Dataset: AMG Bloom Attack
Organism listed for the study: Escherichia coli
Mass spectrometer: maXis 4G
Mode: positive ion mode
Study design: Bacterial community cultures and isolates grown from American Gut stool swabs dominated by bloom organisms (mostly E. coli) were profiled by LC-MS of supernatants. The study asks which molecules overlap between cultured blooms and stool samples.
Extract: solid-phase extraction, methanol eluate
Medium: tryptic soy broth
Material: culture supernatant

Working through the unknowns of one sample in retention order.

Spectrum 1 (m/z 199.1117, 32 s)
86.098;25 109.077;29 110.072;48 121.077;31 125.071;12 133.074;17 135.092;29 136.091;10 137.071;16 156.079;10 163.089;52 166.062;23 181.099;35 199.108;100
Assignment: Losses from the precursor: 2 H2O to 163.089.

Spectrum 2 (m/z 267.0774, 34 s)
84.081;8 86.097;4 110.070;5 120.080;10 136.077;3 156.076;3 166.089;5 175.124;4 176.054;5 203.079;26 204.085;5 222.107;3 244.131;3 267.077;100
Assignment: Ion C10H16N2NaO3S+, likely [M+Na]+ of C10H16N2O3S; structure open. Likely class: Carboxylic acids and derivatives. This ion alone may not settle the call. Confidence 0.80.
Annotated peaks: 84.081: C5H10N+; 86.097: C5H12N+; 120.080: C8H10N+; 136.077: C5H14NOS+; 156.076: C9H11NNa+; 176.054: C10H10NS+ loss of H6NNaO3; 203.079: C9H12N2NaO2+ loss of CH4OS; 267.077: C10H16N2NaO3S+ precursor

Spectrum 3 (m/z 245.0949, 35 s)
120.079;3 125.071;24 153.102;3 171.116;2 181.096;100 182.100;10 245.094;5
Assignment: Tentatively Cyclo(L-Pro-OMet), C[S+]([O-])CCC1NC(=O)C2CCCN2C1=O or a related isomer (C10H16N2O3S, [M+H]+). Likely class: Carboxylic acids and derivatives. Confidence 0.62.
Chance of each structure for C10H16N2O3S [M+H]+: 0.62 Cyclo(L-Pro-OMet), C[S+]([O-])CCC1NC(=O)C2CCCN2C1=O; 0.38 something else
Annotated peaks: 125.071: C6H9N2O+; 181.096: C9H13N2O2+ loss of CH4OS; 245.094: C10H17N2O3S+ precursor

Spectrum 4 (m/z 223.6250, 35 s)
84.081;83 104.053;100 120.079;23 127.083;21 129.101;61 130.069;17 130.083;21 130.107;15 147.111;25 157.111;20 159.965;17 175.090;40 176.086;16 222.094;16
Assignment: No annotation.

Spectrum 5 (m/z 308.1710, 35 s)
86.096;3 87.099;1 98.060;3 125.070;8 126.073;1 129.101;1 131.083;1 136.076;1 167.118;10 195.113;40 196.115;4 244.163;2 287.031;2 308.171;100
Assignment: Ion C14H22N5O3+, likely [M+H]+ of C14H21N5O3; structure open. Confidence 0.80.
Annotated peaks: 86.096: C5H12N+; 98.060: C5H8NO+; 125.070: C6H9N2O+; 167.118: C9H15N2O+; 195.113: C10H15N2O2+; 308.171: C14H22N5O3+ precursor

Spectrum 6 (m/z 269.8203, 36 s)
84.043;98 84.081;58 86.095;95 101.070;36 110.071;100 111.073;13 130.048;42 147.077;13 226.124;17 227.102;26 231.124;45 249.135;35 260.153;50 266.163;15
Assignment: Not annotated.

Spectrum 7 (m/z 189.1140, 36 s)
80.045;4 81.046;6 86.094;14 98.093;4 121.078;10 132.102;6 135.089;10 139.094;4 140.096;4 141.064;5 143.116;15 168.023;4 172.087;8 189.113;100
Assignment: Tentative composition C10H13N4+. A better scan would help confirm this.

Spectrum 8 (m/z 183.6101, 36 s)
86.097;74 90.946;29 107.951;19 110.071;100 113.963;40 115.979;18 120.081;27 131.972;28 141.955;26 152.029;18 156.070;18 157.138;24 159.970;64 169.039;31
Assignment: No annotation.

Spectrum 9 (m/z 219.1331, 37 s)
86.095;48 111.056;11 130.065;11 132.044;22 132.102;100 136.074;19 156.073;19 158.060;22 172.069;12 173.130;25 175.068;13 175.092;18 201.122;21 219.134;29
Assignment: Tentatively Serylleucine, CC(C)CC(NC(=O)C(N)CO)C(=O)O or a related isomer (C9H18N2O4, [M+H]+). Likely class: Carboxylic acids and derivatives. Confidence 0.58.
Chance of each structure for C9H18N2O4 [M+H]+: 0.31 Serylleucine, CC(C)CC(NC(=O)C(N)CO)C(=O)O; 0.09 Ser-Ile, CCC(C)C(NC(=O)C(N)CO)C(=O)O; 0.60 something else
Annotated peaks: 86.095: C5H12N+; 111.056: C5H7N2O+; 130.065: C9H8N+ loss of H11NO4; 132.102: C6H14NO2+ loss of C3H5NO2; 173.130: C8H17N2O2+ loss of CH2O2; 201.122: C9H17N2O3+ loss of H2O; 219.134: C9H19N2O4+ precursor

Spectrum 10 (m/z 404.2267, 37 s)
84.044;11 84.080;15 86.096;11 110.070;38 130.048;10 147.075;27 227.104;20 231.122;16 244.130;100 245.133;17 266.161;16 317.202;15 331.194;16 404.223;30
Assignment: Fragments with one fitting formula: 86.096 C5H12N+, 84.080 C5H10N+. Commonly read as 84.080 (lysine or pipecolate immonium), though other structures fit.

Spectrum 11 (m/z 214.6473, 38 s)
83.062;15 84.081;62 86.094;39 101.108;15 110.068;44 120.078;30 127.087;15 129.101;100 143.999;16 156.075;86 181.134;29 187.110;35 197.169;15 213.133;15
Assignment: Unknown.

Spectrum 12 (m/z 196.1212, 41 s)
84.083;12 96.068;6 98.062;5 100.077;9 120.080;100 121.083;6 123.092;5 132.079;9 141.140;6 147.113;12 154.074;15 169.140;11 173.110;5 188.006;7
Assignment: Losses from the precursor: C3H6 to 154.074.

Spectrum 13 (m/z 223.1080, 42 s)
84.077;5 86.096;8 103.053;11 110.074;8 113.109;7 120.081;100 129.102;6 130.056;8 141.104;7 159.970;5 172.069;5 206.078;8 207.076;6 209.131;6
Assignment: Ion C11H15N2O3+, likely [M+H]+ of C11H14N2O3; structure open. Confidence 0.90.
Annotated peaks: 86.096: C5H12N+; 103.053: C8H7+; 120.081: C8H10N+; 207.076: C10H11N2O3+ loss of CH4

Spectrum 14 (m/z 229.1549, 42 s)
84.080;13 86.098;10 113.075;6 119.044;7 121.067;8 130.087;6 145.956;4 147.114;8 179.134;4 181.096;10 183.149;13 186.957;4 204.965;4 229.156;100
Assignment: Tentative composition C11H21N2O3+.

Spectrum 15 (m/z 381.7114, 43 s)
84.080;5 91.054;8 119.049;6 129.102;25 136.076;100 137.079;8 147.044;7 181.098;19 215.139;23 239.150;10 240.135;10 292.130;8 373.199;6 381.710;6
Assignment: Fragments with one fitting formula: 91.054 C7H7+, 84.080 C5H10N+.

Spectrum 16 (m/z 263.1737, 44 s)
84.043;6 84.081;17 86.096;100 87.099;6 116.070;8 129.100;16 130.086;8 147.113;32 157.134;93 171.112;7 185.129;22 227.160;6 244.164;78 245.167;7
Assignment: Fragments with one fitting formula: 116.070 C5H10NO2+, 86.096 C5H12N+, 84.081 C5H10N+. Commonly read as 86.096 (leucine or isoleucine immonium), 84.081 (lysine or pipecolate immonium), though other structures fit.

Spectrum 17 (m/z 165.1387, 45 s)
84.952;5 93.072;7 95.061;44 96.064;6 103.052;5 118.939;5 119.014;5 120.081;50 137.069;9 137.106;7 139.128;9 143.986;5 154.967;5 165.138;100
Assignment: Ion C10H17N2+, likely [M+H]+ of C10H16N2; structure open. Confidence 0.73.
Annotated peaks: 95.061: C5H7N2+ loss of C5H10; 120.081: C8H10N+ loss of C2H7N; 137.106: C8H13N2+ loss of C2H4; 165.138: C10H17N2+ precursor

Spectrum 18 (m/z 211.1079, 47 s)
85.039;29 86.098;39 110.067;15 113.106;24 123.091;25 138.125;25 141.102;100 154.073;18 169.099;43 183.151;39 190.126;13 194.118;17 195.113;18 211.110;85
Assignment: The ion is C10H15N2O3+. Likely class: Carboxylic acids and derivatives. A better scan would help confirm this. Confidence 0.97.
Chance of each structure for C10H14N2O3 [M+H]+: 0.11 1-acetyl-3-(2-methylpropylidene)piperazine-2,5-dione, CC(=O)N1CC(=O)NC(=CC(C)C)C1=O; 0.89 something else
Annotated peaks: 85.039: C3H5N2O+; 86.098: C5H12N+; 113.106: C6H13N2+ loss of C4H2O3; 123.091: C7H11N2+ loss of C3H4O3; 141.102: C7H13N2O+ loss of C3H2O2

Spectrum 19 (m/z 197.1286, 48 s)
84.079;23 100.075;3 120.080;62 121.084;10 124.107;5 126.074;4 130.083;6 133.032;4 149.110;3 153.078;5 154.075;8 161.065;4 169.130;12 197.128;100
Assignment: Tentative composition C10H17N2O2+. Confidence 0.84.
Annotated peaks: 84.079: C5H10N+; 100.075: C5H10NO+ loss of C5H7NO; 120.080: C8H10N+ loss of C2H7NO2; 197.128: C10H17N2O2+ precursor

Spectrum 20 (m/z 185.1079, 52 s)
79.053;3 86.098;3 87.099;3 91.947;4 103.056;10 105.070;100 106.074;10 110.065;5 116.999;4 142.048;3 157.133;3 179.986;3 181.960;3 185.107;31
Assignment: Ion C12H13N2+, likely [M]+ of C12H13N2; structure open. A better scan would help confirm this. Confidence 0.80.
Chance of each structure for C12H13N2 [M]+: 0.43 1-[(3-methylphenyl)methyl]pyrazin-1-ium, Cc1cccc(C[n+]2ccncc2)c1; 0.10 1-[(4-methylphenyl)methyl]pyrazin-1-ium, Cc1ccc(C[n+]2ccncc2)cc1; 0.03 1-(2-phenylethyl)pyrazin-1-ium, c1ccc(CC[n+]2ccncc2)cc1; 0.44 something else
Annotated peaks: 105.070: C8H9+ loss of C4H4N2; 185.107: C12H13N2+ precursor

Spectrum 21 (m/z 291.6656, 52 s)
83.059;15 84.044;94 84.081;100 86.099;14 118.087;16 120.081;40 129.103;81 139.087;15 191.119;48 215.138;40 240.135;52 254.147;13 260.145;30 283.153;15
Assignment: Fragments with one fitting formula: 84.081 C5H10N+. Commonly read as 84.081 (lysine or pipecolate immonium), though other structures fit.

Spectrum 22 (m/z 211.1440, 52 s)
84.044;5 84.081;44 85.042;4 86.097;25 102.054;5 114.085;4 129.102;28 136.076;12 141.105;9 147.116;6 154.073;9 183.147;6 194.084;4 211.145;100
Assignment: Tentative composition C11H19N2O2+. Likely class: Carboxylic acids and derivatives. Confidence 0.60.
Annotated peaks: 84.044: C4H6NO+; 84.081: C5H10N+; 86.097: C5H12N+; 102.054: C4H8NO2+; 129.102: C6H13N2O+ loss of C5H6O; 136.076: C8H10NO+ loss of C3H9NO; 183.147: C10H19N2O+ loss of CO; 211.145: C11H19N2O2+ precursor

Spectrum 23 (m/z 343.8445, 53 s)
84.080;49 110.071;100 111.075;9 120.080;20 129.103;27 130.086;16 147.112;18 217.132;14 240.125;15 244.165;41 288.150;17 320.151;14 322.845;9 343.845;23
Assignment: Fragments with one fitting formula: 84.080 C5H10N+. Commonly read as 84.080 (lysine or pipecolate immonium), though other structures fit.

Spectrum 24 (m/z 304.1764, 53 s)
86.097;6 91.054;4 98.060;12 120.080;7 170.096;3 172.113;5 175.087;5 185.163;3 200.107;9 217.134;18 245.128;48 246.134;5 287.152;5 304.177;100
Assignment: [M+H]+ of C15H21N5O2; probably N=C(N)NCCCC1NC(=O)C(Cc2ccccc2)NC1=O or a near isomer. Likely class: Carboxylic acids and derivatives. Confidence 0.73.
Chance of each structure for C15H21N5O2 [M+H]+: 0.73 N=C(N)NCCCC1NC(=O)C(Cc2ccccc2)NC1=O; 0.27 something else
Annotated peaks: 86.097: C5H12N+; 91.054: C7H7+; 98.060: C5H8NO+; 120.080: C8H10N+; 170.096: C12H12N+; 172.113: C12H14N+; 175.087: C10H11N2O+; 200.107: C13H14NO+; 217.134: C13H17N2O+ loss of C2H5N3O; 245.128: C14H17N2O2+ loss of CH5N3; 287.152: C15H19N4O2+ loss of NH3; 304.177: C15H22N5O2+ precursor

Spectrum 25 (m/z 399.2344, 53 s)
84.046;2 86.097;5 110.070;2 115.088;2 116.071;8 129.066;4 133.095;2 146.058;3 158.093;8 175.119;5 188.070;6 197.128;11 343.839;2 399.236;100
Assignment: Tentatively Pyroglutamylisoleucylarginine, CCC(C)C(NC(=O)C1CCC(=O)N1)C(=O)NC(CCCN=C(N)N)C(=O)O or a related isomer (C17H30N6O5, [M+H]+). Confidence 0.65.
Chance of each structure for C17H30N6O5 [M+H]+: 0.15 Pyroglutamylisoleucylarginine, CCC(C)C(NC(=O)C1CCC(=O)N1)C(=O)NC(CCCN=C(N)N)C(=O)O; 0.07 CC(C)CC(NC(=O)C1CCC(=O)N1)C(=O)NC(CCCN=C(N)N)C(=O)O; 0.78 something else
Annotated peaks: 84.046: C4H6NO+; 86.097: C5H12N+; 110.070: C5H8N3+; 115.088: C5H11N2O+; 116.071: C5H10NO2+; 129.066: C5H9N2O2+; 175.119: C6H15N4O2+; 188.070: C11H10NO2+; 197.128: C10H17N2O2+; 399.236: C17H31N6O5+ precursor

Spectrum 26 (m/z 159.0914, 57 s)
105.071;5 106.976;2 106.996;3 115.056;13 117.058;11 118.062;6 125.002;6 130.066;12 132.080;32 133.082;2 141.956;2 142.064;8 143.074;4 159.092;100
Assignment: Ion C10H11N2+, likely [M+H]+ of C10H10N2; structure open. Likely class: Indoles and derivatives. Confidence 0.90.
Chance of each structure for C10H10N2 [M+H]+: 0.39 1,2,3,4-tetrahydropyrrolo[2,3-b]indole, c1ccc2c3c([nH]c2c1)NCC3; 0.10 3-(aziridin-2-yl)-1H-indole, c1ccc2c(C3CN3)c[nH]c2c1; 0.06 2-(1H-indol-3-yl)ethanimine, N=CCc1c[nH]c2ccccc12; 0.45 something else
Annotated peaks: 105.071: C8H9+ loss of C2H2N2; 130.066: C9H8N+ loss of CH3N; 132.080: C9H10N+ loss of HCN; 142.064: C10H8N+ loss of NH3; 159.092: C10H11N2+ precursor

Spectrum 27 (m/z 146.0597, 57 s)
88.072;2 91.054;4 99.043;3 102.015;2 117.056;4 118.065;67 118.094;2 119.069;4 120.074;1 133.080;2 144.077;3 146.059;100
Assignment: The ion is C9H8NO+. A better scan would help confirm this. Confidence 0.98.
Annotated peaks: 91.054: C7H7+ loss of C2HNO; 118.065: C8H8N+ loss of CO; 146.059: C9H8NO+ precursor

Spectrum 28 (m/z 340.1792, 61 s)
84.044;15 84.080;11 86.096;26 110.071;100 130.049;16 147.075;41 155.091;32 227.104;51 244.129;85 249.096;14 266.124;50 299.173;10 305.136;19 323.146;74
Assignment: [M+H]+ of C18H21N5O2; probably Alogliptin, Cn1c(=O)cc(N2CCCC(N)C2)n(Cc2ccccc2C#N)c1=O or a near isomer. A better scan would help confirm this. Confidence 0.72.
Chance of each structure for C18H21N5O2 [M+H]+: 0.44 Alogliptin, Cn1c(=O)cc(N2CCCC(N)C2)n(Cc2ccccc2C#N)c1=O; 0.56 something else
Annotated peaks: 84.044: C4H6NO+; 84.080: C5H10N+; 86.096: C5H12N+; 110.071: C5H8N3+; 155.091: C6H11N4O+; 305.136: C18H17N4O+ loss of H2O + NH3

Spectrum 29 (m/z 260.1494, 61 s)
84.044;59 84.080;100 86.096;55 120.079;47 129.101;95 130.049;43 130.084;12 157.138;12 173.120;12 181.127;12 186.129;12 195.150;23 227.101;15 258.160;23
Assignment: Tentative composition C12H22NO5+. The call may need more than this one scan. Confidence 0.76.
Annotated peaks: 84.044: C4H6NO+; 84.080: C5H10N+; 86.096: C5H12N+; 120.079: C8H10N+; 130.049: C5H8NO3+; 130.084: C6H12NO2+
